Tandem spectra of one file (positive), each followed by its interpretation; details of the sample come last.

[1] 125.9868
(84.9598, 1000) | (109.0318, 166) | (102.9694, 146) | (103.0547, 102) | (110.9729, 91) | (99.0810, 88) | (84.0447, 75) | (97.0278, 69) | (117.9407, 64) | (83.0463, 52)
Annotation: Likely inorganic or metal-containing ion. tR 0.9 min.

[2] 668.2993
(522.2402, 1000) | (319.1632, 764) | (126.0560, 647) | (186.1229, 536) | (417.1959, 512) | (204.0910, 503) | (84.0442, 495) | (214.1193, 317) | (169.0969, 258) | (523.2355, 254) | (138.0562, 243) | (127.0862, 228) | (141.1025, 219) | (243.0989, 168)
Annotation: Precursor loses C6H10O4 to 522.2402. Fragments with one fitting formula: 138.0562 C7H8NO2+, 126.0560 C6H8NO2+, 84.0442 C4H6NO+. No confident formula. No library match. tR 0.9 min.

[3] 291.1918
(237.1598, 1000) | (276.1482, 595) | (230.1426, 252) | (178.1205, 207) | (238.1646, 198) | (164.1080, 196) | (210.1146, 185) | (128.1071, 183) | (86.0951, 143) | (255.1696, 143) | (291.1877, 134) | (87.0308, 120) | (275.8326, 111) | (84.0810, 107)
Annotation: Tentative composition C13H27N2O5+. A better scan would help confirm this. tR 0.9 min.

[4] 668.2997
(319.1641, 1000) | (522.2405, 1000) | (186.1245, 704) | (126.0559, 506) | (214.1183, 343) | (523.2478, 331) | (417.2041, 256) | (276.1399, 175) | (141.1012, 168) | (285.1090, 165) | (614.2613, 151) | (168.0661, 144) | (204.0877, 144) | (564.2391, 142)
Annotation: Precursor loses C6H10O4 to 522.2405. Fragments with one fitting formula: 126.0559 C6H8NO2+. No confident formula. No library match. tR 0.9 min.

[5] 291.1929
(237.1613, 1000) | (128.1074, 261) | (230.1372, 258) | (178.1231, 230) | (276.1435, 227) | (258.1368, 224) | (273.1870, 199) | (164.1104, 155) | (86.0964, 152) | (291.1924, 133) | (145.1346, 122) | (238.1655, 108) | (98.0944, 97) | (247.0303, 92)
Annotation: Likely formula C13H26N2O5 ([M+H]+, ion C13H27N2O5+). A better scan would help confirm this. tR 0.9 min.
Annotated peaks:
- m/z 86.0964 C5H12N+
- m/z 128.1074 C7H14NO+
- m/z 145.1346 C7H17N2O+
- m/z 178.1231 C11H16NO+
- m/z 237.1613 C13H21N2O2+ (loss of 3 H2O)
- m/z 291.1924 C13H27N2O5+ precursor

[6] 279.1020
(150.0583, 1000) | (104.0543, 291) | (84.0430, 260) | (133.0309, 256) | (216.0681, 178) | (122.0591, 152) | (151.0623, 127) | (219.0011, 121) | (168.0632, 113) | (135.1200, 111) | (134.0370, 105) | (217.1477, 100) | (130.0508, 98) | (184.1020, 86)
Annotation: [M+H]+ of C10H18N2O5S; best candidate, uncertain: gamma-Glutamylmethionine, CSCCC(NC(=O)CCC(N)C(=O)O)C(=O)O. tR 0.9 min.

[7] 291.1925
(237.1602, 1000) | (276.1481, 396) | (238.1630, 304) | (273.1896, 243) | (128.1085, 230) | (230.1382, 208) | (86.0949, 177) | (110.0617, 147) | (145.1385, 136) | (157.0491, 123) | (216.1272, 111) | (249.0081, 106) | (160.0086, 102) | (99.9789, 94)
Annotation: Composition C13H27N2O5+; not identified further. A better scan would help confirm this. tR 0.9 min.

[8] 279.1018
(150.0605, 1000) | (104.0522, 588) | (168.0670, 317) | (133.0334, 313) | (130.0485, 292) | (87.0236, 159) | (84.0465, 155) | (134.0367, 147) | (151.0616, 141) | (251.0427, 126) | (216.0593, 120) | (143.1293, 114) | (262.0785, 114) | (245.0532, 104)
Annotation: Composition C10H19N2O5S+; not identified further. tR 0.9 min.

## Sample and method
Sample origin: Homo sapiens
Instrument: maXis
Sample: material: stool; extract: ethanol extraction; recent antibiotic use: <1 week; clinical group: rotavirus vaccine non-responder
Project: CMI - UVA Fecal Metabolomics 10.11.2018
Tags: CMI, GNPS, Fecal, Metabolomics
Accession: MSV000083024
